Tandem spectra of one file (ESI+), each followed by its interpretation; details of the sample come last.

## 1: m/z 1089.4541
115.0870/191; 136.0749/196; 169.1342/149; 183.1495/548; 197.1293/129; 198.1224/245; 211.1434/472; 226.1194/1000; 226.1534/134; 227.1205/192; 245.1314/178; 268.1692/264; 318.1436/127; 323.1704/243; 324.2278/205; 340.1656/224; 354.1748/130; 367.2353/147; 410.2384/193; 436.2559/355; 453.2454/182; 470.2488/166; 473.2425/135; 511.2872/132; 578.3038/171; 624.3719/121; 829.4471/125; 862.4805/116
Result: Small ions: 169.1342 C9H17N2O+, 115.0870 C5H11N2O+. Retention time: 300 s.

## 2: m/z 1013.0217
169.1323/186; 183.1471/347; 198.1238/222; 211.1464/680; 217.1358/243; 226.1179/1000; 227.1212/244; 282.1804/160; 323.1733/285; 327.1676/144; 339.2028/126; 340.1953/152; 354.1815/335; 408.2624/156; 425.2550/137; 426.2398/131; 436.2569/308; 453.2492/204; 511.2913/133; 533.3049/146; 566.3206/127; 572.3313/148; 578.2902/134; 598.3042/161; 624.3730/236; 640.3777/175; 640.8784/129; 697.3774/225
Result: Unassigned. Retention time: 302 s.

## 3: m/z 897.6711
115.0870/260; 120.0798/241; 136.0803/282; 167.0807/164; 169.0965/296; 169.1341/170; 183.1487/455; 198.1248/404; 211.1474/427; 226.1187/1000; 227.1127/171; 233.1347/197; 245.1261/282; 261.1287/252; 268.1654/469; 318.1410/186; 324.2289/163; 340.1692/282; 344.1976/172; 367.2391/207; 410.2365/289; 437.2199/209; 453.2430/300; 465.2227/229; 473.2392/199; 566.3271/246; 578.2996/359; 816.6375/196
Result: Small ions: 169.1341 C9H17N2O+, 115.0870 C5H11N2O+. Retention time: 281 s.

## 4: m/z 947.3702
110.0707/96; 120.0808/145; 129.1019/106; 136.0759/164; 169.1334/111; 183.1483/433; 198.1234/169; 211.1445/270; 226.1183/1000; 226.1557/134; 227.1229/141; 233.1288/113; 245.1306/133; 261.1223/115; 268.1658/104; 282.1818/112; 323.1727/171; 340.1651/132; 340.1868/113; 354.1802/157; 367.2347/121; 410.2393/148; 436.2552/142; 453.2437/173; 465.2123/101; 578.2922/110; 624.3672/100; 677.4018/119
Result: Small ions: 136.0759 C8H10NO+, 120.0808 C8H10N+, 110.0707 C5H8N3+. Retention time: 304 s.

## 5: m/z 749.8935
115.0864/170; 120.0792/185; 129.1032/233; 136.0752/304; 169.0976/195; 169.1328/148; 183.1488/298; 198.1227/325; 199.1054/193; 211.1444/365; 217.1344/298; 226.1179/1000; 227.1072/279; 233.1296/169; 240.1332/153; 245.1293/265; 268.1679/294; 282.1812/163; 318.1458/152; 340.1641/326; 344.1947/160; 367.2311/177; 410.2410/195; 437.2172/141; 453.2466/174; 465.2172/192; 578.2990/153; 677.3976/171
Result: Small ions: 169.0976 C8H13N2O2+, 129.1032 C6H13N2O+, 115.0864 C5H11N2O+. Retention time: 280 s.

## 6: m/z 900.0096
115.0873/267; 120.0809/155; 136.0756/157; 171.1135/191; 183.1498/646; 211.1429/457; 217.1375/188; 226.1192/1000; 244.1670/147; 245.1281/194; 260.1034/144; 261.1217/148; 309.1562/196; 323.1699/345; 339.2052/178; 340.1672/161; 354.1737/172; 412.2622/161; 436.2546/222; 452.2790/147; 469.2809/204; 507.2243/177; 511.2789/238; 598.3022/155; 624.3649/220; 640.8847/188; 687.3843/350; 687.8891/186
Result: Small ions: 120.0809 C8H10N+, 115.0873 C5H11N2O+. Retention time: 299 s.

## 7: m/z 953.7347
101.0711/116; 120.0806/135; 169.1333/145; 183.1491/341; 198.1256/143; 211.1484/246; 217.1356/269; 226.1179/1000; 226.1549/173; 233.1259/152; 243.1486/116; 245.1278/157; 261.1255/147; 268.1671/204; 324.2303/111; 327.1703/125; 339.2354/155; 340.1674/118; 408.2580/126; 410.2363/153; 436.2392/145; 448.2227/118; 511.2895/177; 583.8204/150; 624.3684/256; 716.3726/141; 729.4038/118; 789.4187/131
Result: Small ions: 120.0806 C8H10N+, 101.0711 C4H9N2O+. Retention time: 307 s.

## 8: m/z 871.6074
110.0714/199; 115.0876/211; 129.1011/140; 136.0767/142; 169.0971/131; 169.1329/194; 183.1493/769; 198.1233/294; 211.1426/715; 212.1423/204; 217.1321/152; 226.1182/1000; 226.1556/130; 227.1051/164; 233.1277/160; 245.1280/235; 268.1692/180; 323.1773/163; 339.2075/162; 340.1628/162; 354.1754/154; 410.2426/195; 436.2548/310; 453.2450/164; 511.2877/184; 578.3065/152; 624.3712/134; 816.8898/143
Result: Small ions: 136.0767 C8H10NO+, 115.0876 C5H11N2O+, 110.0714 C5H8N3+. Retention time: 305 s.

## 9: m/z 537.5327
281.2993/99; 282.2785/1000 "C18H36NO+"; 283.2820/131; 299.3058/234 "C18H39N2O+"; 300.3102/31
Result: Tentatively N-[2-(hexadecanoylamino)ethyl]hexadecanamide, CCCCCCCCCCCCCCCC(=O)NCCNC(=O)CCCCCCCCCCCCCCC or a related isomer (C34H68N2O2, [M+H]+). A better scan would help confirm this. Confidence 0.68. Retention time: 676 s.
Possible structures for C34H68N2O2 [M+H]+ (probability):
- 0.68 N-[2-(hexadecanoylamino)ethyl]hexadecanamide, CCCCCCCCCCCCCCCC(=O)NCCNC(=O)CCCCCCCCCCCCCCC
- 0.32 not listed

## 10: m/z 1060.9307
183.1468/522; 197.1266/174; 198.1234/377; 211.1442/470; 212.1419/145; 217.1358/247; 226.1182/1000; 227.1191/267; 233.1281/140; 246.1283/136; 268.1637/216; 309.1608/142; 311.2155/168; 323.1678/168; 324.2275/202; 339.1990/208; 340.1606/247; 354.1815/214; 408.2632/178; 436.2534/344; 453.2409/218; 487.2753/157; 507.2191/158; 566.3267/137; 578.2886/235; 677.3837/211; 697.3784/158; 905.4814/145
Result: Ion formula probably C69H122NO6+. A better scan would help confirm this. Much of the strong signal is not assigned to this ion. Retention time: 309 s.

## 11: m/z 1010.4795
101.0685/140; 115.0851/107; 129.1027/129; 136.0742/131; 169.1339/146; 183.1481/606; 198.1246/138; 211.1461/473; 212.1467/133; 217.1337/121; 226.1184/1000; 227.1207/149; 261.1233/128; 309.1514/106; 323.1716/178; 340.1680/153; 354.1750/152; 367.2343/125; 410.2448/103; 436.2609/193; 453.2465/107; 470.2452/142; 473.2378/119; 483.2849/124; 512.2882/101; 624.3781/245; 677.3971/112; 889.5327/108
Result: Small ions: 169.1339 C9H17N2O+, 129.1027 C6H13N2O+. Retention time: 312 s.

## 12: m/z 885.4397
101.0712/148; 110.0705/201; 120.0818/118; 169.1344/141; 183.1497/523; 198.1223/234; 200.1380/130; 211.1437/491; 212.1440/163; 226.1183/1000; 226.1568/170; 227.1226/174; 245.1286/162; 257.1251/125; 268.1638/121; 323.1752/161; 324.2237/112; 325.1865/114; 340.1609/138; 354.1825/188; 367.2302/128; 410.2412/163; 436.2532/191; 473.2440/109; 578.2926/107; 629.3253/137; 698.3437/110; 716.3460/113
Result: Small ions: 169.1344 C9H17N2O+, 120.0818 C8H10N+, 101.0712 C4H9N2O+. Retention time: 302 s.

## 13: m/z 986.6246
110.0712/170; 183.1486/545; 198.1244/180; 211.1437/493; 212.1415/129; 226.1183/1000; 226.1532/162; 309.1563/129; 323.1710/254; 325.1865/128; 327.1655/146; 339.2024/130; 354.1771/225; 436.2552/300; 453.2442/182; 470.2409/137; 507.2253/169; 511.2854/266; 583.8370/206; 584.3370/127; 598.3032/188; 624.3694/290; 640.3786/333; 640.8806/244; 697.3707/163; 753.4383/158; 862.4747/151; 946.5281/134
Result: Small ions: 110.0712 C5H8N3+. Retention time: 301 s.

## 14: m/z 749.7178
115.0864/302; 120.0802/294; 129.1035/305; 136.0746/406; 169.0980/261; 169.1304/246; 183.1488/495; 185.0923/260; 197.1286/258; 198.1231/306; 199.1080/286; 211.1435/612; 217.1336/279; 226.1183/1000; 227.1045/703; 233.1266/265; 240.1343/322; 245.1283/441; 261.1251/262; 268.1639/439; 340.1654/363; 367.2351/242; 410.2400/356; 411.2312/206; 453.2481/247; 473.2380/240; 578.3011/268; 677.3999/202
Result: Small ions: 120.0802 C8H10N+, 115.0864 C5H11N2O+. Retention time: 280 s.

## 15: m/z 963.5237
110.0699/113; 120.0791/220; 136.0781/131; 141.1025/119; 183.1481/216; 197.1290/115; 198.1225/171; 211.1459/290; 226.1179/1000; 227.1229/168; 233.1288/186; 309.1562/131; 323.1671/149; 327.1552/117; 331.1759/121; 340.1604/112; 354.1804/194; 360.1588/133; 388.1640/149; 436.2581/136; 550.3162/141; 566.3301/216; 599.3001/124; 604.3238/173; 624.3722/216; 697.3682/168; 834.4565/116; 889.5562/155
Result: Small ions: 141.1025 C7H13N2O+. Retention time: 322 s.

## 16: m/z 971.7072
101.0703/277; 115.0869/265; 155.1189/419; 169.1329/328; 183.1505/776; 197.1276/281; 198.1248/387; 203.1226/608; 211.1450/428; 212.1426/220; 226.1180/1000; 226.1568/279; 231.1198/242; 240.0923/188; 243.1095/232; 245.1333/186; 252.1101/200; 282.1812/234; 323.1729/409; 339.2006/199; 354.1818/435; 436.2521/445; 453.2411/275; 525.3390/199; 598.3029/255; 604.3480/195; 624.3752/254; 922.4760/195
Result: Small ions: 155.1189 C8H15N2O+, 115.0869 C5H11N2O+, 101.0703 C4H9N2O+. Retention time: 313 s.

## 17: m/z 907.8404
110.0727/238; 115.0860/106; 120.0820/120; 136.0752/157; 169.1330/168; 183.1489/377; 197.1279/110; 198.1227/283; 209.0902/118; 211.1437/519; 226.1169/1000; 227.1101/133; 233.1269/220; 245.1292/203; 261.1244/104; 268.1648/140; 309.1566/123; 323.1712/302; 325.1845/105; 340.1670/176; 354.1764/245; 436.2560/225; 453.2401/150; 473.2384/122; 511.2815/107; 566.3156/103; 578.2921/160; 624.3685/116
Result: Small ions: 115.0860 C5H11N2O+. Retention time: 309 s.

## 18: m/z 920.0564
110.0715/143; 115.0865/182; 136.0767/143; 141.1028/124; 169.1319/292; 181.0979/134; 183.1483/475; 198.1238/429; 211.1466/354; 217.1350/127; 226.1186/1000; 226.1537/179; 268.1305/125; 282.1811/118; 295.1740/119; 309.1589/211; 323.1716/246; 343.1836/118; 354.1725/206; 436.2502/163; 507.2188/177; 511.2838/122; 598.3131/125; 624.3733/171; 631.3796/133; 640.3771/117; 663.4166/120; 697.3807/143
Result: Small ions: 141.1028 C7H13N2O+, 136.0767 C8H10NO+, 115.0865 C5H11N2O+, 110.0715 C5H8N3+. Retention time: 318 s.

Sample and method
Species: Homo sapiens
MS platform: maXis
Sample metadata: material: breast milk; method: positive ESI, C18 RP-UPLC, maXis Impact, 10 uL injection; clinical group: healthy; extract: methanol-water (4:1)
Accession: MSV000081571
